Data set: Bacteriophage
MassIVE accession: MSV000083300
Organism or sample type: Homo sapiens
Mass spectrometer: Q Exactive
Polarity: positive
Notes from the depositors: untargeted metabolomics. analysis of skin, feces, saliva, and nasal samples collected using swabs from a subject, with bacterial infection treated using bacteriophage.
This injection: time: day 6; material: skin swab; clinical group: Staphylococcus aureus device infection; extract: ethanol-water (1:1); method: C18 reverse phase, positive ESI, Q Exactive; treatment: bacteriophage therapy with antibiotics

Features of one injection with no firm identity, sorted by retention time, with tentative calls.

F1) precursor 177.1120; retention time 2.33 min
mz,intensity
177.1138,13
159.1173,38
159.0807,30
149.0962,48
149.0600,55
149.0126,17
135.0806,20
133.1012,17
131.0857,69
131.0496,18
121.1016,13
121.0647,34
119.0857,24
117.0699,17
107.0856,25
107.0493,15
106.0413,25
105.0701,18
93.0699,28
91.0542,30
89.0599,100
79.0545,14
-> Composition C8H17O4+; not identified further.

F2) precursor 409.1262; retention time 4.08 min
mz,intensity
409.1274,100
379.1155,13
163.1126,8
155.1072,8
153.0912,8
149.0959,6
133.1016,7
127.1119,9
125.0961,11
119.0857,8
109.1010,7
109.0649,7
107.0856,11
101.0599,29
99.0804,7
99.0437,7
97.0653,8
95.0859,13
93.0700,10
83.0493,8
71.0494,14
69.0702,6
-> Best ion formula, uncertain: C21H22NaO7+. Estimated probability 0.80.
Peaks: m/z 409.1274 precursor; m/z 379.1155 C20H20NaO6+ (loss of CH2O); m/z 163.1126 C11H15O+; m/z 155.1072 C9H15O2+; m/z 153.0912 C9H13O2+; m/z 149.0959 C10H13O+; m/z 133.1016 C10H13+; m/z 127.1119 C8H15O+; m/z 125.0961 C8H13O+; m/z 119.0857 C9H11+; m/z 109.1010 C8H13+; m/z 109.0649 C7H9O+; m/z 107.0856 C8H11+; m/z 101.0599 C5H9O2+; m/z 99.0804 C6H11O+; m/z 99.0437 C5H7O2+; m/z 97.0653 C6H9O+; m/z 95.0859 C7H11+; m/z 93.0700 C7H9+; m/z 83.0493 C5H7O+; m/z 71.0494 C4H7O+; m/z 69.0702 C5H9+

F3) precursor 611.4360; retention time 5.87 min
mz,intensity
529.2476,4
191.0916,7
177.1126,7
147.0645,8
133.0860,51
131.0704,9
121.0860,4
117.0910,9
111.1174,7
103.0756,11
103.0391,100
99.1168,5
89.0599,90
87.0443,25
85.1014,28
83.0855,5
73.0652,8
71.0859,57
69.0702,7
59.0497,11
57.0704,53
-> Tentatively CCCCCCCCCCCCCOCCOCCOCCOCCOCCOCCOCCOCCOCC(=O)O or a related isomer (C31H62O11, [M+H]+). Estimated probability 0.53.
Candidates for C31H62O11 [M+H]+, with the chance of each: CCCCCCCCCCCCCOCCOCCOCCOCCOCCOCCOCCOCCOCC(=O)O 0.53; something else 0.47
Peaks: m/z 191.0916 C8H15O5+; m/z 177.1126 C8H17O4+; m/z 147.0645 C6H11O4+; m/z 133.0860 C6H13O3+; m/z 131.0704 C6H11O3+; m/z 121.0860 C5H13O3+; m/z 117.0910 C6H13O2+; m/z 111.1174 C8H15+; m/z 103.0756 C5H11O2+; m/z 103.0391 C4H7O3+; m/z 99.1168 C7H15+; m/z 89.0599 C4H9O2+; m/z 87.0443 C4H7O2+; m/z 85.1014 C6H13+; m/z 83.0855 C6H11+; m/z 73.0652 C4H9O+; m/z 71.0859 C5H11+; m/z 69.0702 C5H9+; m/z 59.0497 C3H7O+; m/z 57.0704 C4H9+
